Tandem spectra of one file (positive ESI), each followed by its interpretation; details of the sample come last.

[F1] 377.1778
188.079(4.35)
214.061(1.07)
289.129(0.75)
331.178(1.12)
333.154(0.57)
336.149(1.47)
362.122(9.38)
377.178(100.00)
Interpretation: The ion is C15H30NaO9+. This ion alone may not settle the call. Retention time: 2.3 min.

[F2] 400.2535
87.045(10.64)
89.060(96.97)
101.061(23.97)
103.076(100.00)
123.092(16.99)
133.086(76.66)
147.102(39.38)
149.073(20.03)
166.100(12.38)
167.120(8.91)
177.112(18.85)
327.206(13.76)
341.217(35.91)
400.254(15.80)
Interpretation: Likely formula C17H34O9 ([M+NH4]+, ion C17H38NO9+). This scan alone may not settle the call. Retention time: 2.3 min.
Peak assignments: 400.254: precursor | 341.217: C15H33O8+ (C2H5NO lost) | 177.112: C8H17O4+ | 147.102: C7H15O3+ | 103.076: C5H11O2+ | 101.061: C5H9O2+ | 89.060: C4H9O2+ | 87.045: C4H7O2+

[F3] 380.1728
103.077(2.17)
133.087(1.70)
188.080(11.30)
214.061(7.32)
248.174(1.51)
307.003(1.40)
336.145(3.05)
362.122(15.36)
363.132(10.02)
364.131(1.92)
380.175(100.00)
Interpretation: Tentative composition C18H23N5NaO3+. This ion alone may not settle the call. Retention time: 2.3 min.

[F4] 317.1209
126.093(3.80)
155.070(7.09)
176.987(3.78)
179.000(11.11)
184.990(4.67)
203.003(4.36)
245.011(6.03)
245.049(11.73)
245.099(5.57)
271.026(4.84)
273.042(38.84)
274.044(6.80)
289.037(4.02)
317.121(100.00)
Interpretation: Tentative composition C12H22NaO8+. This scan alone may not settle the call. Retention time: 2.3 min.

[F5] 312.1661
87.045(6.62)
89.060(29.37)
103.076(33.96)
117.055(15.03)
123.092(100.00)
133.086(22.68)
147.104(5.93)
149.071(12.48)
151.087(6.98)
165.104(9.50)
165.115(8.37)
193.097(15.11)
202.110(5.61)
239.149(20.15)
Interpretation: Tentative composition C12H26NO8+. This ion alone may not settle the call. Retention time: 2.3 min.
Peak assignments: 239.149: C10H23O6+ (C2H3NO2 lost) | 202.110: C9H16NO4+ | 147.104: C7H15O3+ | 117.055: C5H9O3+ | 103.076: C5H11O2+ | 89.060: C4H9O2+ | 87.045: C4H7O2+

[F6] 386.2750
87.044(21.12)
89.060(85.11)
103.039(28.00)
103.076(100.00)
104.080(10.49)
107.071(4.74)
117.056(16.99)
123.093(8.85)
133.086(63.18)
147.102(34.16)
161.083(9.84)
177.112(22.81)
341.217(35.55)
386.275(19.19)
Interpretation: Tentative composition C17H40NO8+. Retention time: 2.3 min.
Peak assignments: 386.275: precursor | 341.217: C15H33O8+ (C2H7N lost) | 177.112: C8H17O4+ | 161.083: C7H13O4+ | 147.102: C7H15O3+ | 117.056: C5H9O3+ | 107.071: C4H11O3+ | 103.076: C5H11O2+ | 103.039: C4H7O3+ | 89.060: C4H9O2+ | 87.044: C4H7O2+

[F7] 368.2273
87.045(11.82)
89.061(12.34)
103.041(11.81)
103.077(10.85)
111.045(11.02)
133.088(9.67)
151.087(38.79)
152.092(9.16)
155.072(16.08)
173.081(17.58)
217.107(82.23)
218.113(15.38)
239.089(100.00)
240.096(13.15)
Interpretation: Low-mass fragments fit 89.061 C4H9O2+, 87.045 C4H7O2+. Retention time: 2.3 min.

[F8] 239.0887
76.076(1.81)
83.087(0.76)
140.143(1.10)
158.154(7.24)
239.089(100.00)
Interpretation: The ion is C10H16NaO5+. This ion alone may not settle the call. Retention time: 2.4 min.

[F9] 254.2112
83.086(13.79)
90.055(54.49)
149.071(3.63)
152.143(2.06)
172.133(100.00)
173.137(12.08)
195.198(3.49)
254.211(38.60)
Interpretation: Tentative composition C15H28NO2+. Retention time: 2.4 min.
Peak assignments: 254.211: precursor | 172.133: C9H18NO2+ (C6H10 lost) | 90.055: C3H8NO2+ | 83.086: C6H11+

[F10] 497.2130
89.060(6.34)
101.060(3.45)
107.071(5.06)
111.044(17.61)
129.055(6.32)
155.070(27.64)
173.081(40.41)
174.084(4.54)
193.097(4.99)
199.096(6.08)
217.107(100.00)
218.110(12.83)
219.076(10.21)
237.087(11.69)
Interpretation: Likely magnesium adduct ion: MgC17H37N4O9S+. This scan alone may not settle the call. Retention time: 2.4 min.

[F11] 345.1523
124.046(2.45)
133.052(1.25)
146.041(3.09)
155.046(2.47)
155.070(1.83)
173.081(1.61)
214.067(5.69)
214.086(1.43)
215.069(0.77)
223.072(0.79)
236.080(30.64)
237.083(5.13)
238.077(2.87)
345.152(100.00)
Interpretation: The ion is C14H26NaO8+. This ion alone may not settle the call. Retention time: 2.4 min.

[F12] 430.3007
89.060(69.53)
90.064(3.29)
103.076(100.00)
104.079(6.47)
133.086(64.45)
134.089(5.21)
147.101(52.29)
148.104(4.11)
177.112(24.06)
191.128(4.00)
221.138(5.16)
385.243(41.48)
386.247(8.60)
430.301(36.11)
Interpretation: Neutral losses: C2H7N to 385.243. Low-mass fragments fit 89.060 C4H9O2+. Commonly read as 89.060 (polyethylene glycol unit), though other structures fit. Retention time: 2.4 min.

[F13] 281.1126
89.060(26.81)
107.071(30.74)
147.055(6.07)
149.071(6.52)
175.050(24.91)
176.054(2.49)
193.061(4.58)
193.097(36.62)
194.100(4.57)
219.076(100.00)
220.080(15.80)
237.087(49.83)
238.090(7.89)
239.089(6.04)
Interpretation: Low-mass fragments fit 107.071 C4H11O3+, 89.060 C4H9O2+. Commonly read as 89.060 (polyethylene glycol unit), though other structures fit. Tentative formulas, best first: C13H17N2O5+, score 0.13. Retention time: 2.4 min.

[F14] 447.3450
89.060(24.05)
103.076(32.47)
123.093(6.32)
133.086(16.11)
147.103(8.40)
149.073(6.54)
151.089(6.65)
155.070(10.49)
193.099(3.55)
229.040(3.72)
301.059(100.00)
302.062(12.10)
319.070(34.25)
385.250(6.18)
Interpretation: Low-mass fragments fit 123.093 C7H11N2+, 89.060 C4H9O2+. Commonly read as 89.060 (polyethylene glycol unit), though other structures fit. Retention time: 2.4 min.

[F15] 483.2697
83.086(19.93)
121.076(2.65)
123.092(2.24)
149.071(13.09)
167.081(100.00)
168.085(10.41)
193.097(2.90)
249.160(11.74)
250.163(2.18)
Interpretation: Low-mass fragments fit 83.086 C6H11+. Tentative formulas, best first: C28H39N2O3S+, score 0.11. Retention time: 2.4 min.

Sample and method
Species: Homo sapiens
Mass spectrometer: Q Exactive
Preparation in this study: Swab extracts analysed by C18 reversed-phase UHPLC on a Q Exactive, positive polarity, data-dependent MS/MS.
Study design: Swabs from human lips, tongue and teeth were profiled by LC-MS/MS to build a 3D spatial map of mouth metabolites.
Material: mouth swab
Method: C18 RP-UHPLC, Q Exactive, positive mode
Study: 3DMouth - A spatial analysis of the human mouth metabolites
